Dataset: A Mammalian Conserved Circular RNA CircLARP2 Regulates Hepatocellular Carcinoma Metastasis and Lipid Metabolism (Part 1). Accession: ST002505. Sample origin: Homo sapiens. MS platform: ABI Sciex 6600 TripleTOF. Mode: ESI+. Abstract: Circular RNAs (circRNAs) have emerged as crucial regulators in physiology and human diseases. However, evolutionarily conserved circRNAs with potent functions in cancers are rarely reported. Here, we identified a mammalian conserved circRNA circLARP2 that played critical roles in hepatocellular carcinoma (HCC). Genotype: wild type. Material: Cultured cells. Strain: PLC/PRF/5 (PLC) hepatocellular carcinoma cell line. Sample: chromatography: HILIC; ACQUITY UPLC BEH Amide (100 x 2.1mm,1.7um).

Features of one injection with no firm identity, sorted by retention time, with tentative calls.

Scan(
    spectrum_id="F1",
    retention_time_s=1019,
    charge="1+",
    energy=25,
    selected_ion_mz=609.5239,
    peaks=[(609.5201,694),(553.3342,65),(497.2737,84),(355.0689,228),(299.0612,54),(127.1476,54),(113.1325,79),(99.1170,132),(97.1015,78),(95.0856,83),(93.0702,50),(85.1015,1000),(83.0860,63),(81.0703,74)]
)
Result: Low-mass fragments fit 113.1325 C8H17+, 99.1170 C7H15+, 97.1015 C7H13+, 95.0856 C7H11+, 85.1015 C6H13+, 83.0860 C6H11+, 81.0703 C6H9+.

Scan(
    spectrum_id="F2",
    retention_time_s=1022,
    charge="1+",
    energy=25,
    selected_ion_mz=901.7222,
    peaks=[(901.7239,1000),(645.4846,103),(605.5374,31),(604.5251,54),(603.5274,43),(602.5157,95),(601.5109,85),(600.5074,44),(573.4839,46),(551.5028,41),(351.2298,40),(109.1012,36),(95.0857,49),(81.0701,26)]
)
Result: Ion formula C57H98NaO6+; adduct and structure open. This scan alone may not settle the call. The spectrum may be mixed.

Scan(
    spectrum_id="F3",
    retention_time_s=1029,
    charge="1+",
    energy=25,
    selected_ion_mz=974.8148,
    peaks=[(675.5336,170,"C45H71O4+"),(653.5483,231),(649.5174,265),(629.5486,1000),(339.2895,182,"C21H39O3+"),(133.1010,165,"C10H13+"),(131.0853,148,"C10H11+"),(121.1011,222,"C9H13+"),(119.0854,180,"C9H11+"),(109.1012,197,"C8H13+"),(95.0858,363,"C7H11+"),(93.0701,158,"C7H9+"),(91.0545,170,"C7H7+"),(81.0703,329,"C6H9+")]
)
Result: Ion formula C63H108NO6+; adduct and structure open. Class: Glycerolipids. Estimated probability 0.99.

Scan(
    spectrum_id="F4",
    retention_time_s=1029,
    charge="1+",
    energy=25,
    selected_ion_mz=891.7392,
    peaks=[(891.7380,1000,"C56H100NaO6+ (precursor)"),(637.5143,12),(623.4987,40),(611.5003,39,"C38H68NaO4+"),(609.4841,59,"C38H66NaO4+"),(601.5172,21,"C37H70NaO4+"),(597.4850,7,"C37H66NaO4+"),(589.5160,23,"C36H70NaO4+"),(587.5018,30,"C36H68NaO4+"),(109.1014,7,"C8H13+"),(97.1014,7,"C7H13+"),(95.0856,12,"C7H11+"),(83.0859,7,"C6H11+"),(81.0701,8,"C6H9+")]
)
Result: Ion formula probably C56H100NaO6+.

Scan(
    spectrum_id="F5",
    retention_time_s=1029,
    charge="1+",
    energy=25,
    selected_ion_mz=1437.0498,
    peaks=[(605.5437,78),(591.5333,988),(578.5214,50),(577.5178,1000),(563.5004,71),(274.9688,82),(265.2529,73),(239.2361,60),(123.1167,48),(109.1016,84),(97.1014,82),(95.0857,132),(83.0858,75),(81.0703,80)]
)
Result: Low-mass fragments fit 109.1016 C8H13+, 97.1014 C7H13+, 95.0857 C7H11+, 83.0858 C6H11+, 81.0703 C6H9+.

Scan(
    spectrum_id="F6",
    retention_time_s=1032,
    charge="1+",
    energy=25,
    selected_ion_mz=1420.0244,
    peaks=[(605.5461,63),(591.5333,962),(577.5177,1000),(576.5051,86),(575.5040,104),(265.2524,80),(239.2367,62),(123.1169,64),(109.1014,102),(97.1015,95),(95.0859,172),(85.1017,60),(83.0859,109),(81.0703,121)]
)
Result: Low-mass fragments fit 123.1169 C9H15+, 109.1014 C8H13+, 97.1015 C7H13+, 95.0859 C7H11+, 85.1017 C6H13+, 83.0859 C6H11+, 81.0703 C6H9+.

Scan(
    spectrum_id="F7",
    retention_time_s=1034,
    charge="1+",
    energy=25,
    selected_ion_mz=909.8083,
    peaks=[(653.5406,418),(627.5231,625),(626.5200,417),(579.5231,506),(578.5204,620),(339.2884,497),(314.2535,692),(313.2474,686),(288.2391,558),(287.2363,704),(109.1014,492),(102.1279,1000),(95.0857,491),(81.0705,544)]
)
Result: Low-mass fragments fit 109.1014 C8H13+, 102.1279 C6H16N+, 95.0857 C7H11+.

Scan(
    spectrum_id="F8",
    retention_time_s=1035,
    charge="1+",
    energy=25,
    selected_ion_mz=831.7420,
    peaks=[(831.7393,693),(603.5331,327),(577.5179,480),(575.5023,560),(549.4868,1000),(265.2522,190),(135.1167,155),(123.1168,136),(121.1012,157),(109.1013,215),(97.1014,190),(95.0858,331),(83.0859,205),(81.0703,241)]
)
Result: Low-mass fragments fit 135.1167 C10H15+, 123.1168 C9H15+, 121.1012 C9H13+, 109.1013 C8H13+, 97.1014 C7H13+, 95.0858 C7H11+, 83.0859 C6H11+, 81.0703 C6H9+.

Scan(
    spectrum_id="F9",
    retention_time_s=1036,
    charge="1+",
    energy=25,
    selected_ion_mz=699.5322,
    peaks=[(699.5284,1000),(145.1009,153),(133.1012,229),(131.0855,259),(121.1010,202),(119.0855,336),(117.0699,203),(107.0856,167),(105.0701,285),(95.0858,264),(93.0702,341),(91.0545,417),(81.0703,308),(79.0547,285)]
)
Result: Low-mass fragments fit 145.1009 C11H13+, 133.1012 C10H13+, 131.0855 C10H11+, 121.1010 C9H13+, 119.0855 C9H11+, 117.0699 C9H9+, 107.0856 C8H11+, 105.0701 C8H9+, 95.0858 C7H11+, 93.0702 C7H9+, 91.0545 C7H7+, 81.0703 C6H9+, 79.0547 C6H7+. Ranked ion formulas (unconfirmed): C40H76O7P+, score 0.36; C47H71O4+, score 0.19.

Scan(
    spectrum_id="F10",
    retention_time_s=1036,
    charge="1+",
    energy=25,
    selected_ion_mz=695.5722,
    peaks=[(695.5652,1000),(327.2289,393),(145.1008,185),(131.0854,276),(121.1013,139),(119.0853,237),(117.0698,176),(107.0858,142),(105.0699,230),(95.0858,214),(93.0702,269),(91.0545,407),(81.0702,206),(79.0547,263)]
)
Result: Low-mass fragments fit 131.0854 C10H11+, 121.1013 C9H13+, 119.0853 C9H11+, 117.0698 C9H9+, 107.0858 C8H11+, 105.0699 C8H9+, 95.0858 C7H11+, 93.0702 C7H9+, 91.0545 C7H7+, 81.0702 C6H9+, 79.0547 C6H7+.

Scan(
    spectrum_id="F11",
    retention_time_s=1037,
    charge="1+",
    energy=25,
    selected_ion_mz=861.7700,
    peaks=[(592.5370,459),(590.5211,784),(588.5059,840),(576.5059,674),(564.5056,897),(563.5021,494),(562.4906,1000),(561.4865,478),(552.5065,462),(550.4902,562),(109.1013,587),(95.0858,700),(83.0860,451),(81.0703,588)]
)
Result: Ion formula C54H102NO6+; adduct and structure open. What was isolated is the M+1 isotope of that ion.

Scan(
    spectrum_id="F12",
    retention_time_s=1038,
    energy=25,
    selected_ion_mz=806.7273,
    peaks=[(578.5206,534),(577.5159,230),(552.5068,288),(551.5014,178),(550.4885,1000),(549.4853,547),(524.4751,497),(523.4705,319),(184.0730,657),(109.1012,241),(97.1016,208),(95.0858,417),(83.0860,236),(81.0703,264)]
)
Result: Low-mass fragments fit 109.1012 C8H13+, 97.1016 C7H13+, 95.0858 C7H11+, 83.0860 C6H11+, 81.0703 C6H9+.

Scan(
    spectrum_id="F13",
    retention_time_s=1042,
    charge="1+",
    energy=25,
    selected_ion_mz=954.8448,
    peaks=[(655.5560,1000),(654.5527,906),(653.5469,255,"C41H74NaO4+"),(605.5421,614),(604.5388,585),(603.5337,284),(576.5040,152),(123.1167,152,"C9H15+"),(121.1008,248,"C9H13+"),(109.1015,274,"C8H13+"),(97.1013,177,"C7H13+"),(95.0856,401,"C7H11+"),(83.0857,201,"C6H11+"),(81.0704,342,"C6H9+")]
)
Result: Ion formula probably C59H113NNaO6+. Another ion of the same compound would help confirm this. Estimated probability 0.66.

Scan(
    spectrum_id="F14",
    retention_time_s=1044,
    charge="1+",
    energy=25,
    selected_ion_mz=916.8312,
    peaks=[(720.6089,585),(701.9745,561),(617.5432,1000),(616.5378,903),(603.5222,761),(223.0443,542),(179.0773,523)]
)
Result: Ion formula probably C58H110NO6+.

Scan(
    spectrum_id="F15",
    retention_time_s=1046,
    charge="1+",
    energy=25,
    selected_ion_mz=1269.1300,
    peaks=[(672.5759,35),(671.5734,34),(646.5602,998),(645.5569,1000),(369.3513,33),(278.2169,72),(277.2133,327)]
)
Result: Ion formula probably C86H148NaO4+. What was isolated is the M+1 isotope of that ion.

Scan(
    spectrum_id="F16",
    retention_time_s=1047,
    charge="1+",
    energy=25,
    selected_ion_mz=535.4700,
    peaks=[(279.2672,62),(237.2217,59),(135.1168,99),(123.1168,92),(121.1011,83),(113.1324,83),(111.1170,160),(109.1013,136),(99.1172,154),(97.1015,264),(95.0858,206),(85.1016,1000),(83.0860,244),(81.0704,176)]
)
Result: Ranked ion formulas (unconfirmed): C34H63O4+, score 0.70. Assuming C34H63O4+: assigned ions: 237.2217 C16H29O+, 135.1168 C10H15+, 123.1168 C9H15+, 121.1011 C9H13+, 113.1324 C8H17+, 111.1170 C8H15+, 109.1013 C8H13+, 99.1172 C7H15+, 97.1015 C7H13+, 95.0858 C7H11+, 85.1016 C6H13+, 83.0860 C6H11+, 81.0704 C6H9+. The spectrum may be mixed.

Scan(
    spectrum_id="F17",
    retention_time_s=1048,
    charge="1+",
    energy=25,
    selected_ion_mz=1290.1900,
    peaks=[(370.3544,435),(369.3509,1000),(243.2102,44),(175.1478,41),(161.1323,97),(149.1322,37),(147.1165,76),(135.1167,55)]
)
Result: Low-mass fragments fit 161.1323 C12H17+, 147.1165 C11H15+, 135.1167 C10H15+.

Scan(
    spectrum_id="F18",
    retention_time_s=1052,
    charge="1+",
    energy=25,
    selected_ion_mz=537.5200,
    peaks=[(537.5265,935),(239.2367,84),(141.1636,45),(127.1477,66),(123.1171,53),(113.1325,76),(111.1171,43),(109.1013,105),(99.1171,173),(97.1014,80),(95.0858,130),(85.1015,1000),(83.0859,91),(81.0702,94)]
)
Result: Low-mass fragments fit 123.1171 C9H15+, 113.1325 C8H17+, 109.1013 C8H13+, 99.1171 C7H15+, 97.1014 C7H13+, 95.0858 C7H11+, 85.1015 C6H13+, 83.0859 C6H11+, 81.0702 C6H9+.

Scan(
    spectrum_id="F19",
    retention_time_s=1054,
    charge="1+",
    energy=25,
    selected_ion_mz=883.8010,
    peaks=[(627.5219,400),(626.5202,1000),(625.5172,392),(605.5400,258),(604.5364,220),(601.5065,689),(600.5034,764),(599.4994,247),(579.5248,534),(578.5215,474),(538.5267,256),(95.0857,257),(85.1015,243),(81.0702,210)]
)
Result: Low-mass fragments fit 95.0857 C7H11+, 85.1015 C6H13+, 81.0702 C6H9+.

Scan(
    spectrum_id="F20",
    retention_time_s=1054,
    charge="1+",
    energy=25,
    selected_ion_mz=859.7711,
    peaks=[(859.7721,425,"C55H103O6+ (precursor)"),(603.5333,604,"C39H71O4+"),(577.5176,1000),(529.4972,97,"C36H65O2+"),(339.2885,114),(313.2730,135,"C19H37O3+"),(265.2520,185,"C18H33O+"),(135.1166,103,"C10H15+"),(121.1012,109,"C9H13+"),(109.1013,182,"C8H13+"),(97.1014,154,"C7H13+"),(95.0858,258,"C7H11+"),(83.0859,173,"C6H11+"),(81.0703,193,"C6H9+")]
)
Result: Ion formula C55H103O6+; adduct and structure open. Class: Glycerolipids. Estimated probability 0.99.

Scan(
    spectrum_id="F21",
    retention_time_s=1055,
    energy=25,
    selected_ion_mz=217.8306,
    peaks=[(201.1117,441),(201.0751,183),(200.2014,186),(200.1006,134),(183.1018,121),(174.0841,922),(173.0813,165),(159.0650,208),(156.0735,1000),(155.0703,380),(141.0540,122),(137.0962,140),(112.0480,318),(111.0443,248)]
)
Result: No confident match or formula. The spectrum may be mixed.

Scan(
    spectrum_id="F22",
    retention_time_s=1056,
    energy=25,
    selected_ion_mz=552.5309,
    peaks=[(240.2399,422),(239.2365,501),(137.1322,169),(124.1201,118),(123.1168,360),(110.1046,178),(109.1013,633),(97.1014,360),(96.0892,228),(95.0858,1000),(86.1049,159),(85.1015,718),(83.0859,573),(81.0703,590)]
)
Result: Low-mass fragments fit 137.1322 C10H17+, 123.1168 C9H15+, 109.1013 C8H13+, 97.1014 C7H13+, 95.0858 C7H11+, 85.1015 C6H13+, 83.0859 C6H11+, 81.0703 C6H9+.

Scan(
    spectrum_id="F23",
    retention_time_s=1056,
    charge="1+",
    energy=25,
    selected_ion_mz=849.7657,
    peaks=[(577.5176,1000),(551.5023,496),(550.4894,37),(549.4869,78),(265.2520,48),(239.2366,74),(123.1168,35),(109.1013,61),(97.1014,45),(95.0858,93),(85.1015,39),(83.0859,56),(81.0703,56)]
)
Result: Low-mass fragments fit 109.1013 C8H13+, 95.0858 C7H11+, 83.0859 C6H11+, 81.0703 C6H9+.

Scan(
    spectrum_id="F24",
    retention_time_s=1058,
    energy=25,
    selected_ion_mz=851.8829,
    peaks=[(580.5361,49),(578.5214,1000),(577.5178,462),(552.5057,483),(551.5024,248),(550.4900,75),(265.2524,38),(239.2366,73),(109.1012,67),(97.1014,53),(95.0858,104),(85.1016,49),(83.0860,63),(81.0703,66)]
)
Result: Low-mass fragments fit 109.1012 C8H13+, 97.1014 C7H13+, 95.0858 C7H11+, 83.0860 C6H11+, 81.0703 C6H9+. The spectrum may be mixed.

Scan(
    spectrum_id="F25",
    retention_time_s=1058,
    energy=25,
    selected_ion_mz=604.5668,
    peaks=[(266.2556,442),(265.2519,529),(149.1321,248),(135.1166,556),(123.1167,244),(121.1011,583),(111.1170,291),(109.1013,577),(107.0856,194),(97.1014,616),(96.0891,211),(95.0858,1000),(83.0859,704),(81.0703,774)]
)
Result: Low-mass fragments fit 149.1321 C11H17+, 135.1166 C10H15+, 123.1167 C9H15+, 121.1011 C9H13+, 111.1170 C8H15+, 109.1013 C8H13+, 107.0856 C8H11+, 97.1014 C7H13+, 95.0858 C7H11+, 83.0859 C6H11+, 81.0703 C6H9+. Ranked ion formulas (unconfirmed): C39H74NO3+, score 0.27.

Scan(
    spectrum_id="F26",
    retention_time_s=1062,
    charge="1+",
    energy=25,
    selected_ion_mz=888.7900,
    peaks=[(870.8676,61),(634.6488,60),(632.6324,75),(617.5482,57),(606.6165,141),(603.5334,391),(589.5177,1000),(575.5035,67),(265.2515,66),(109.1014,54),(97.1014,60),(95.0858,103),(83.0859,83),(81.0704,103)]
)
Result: Low-mass fragments fit 109.1014 C8H13+, 97.1014 C7H13+, 95.0858 C7H11+, 83.0859 C6H11+, 81.0704 C6H9+. The spectrum may be mixed.

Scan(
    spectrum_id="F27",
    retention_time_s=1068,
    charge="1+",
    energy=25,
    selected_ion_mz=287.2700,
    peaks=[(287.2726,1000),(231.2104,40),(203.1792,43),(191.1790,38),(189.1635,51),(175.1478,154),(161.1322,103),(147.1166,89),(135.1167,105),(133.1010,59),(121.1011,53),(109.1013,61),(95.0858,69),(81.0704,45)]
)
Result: Low-mass fragments fit 109.1013 C8H13+, 95.0858 C7H11+, 81.0704 C6H9+.

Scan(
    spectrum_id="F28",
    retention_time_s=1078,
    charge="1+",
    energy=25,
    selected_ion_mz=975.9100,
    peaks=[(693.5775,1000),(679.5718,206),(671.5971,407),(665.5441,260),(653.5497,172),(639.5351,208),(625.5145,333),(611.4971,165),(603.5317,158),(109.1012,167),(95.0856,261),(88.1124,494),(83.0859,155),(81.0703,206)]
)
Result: Ion formula probably C62H120NO6+. What was isolated is the M+1 isotope of that ion.

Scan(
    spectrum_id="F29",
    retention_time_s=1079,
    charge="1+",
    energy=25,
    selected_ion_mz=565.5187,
    peaks=[(123.1166,67,"C9H15+"),(113.1324,91,"C8H17+"),(112.1200,80),(111.1169,190,"C8H15+"),(109.1013,108,"C8H13+"),(99.1171,179,"C7H15+"),(98.1047,138),(97.1014,375,"C7H13+"),(95.0858,164,"C7H11+"),(86.1048,245),(85.1015,1000,"C6H13+"),(84.0892,104),(83.0860,365,"C6H11+"),(81.0703,133,"C6H9+")]
)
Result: Ion formula probably C36H69O4+. This spectrum alone may not be enough to confirm it. Estimated probability 0.58. The spectrum may be mixed.
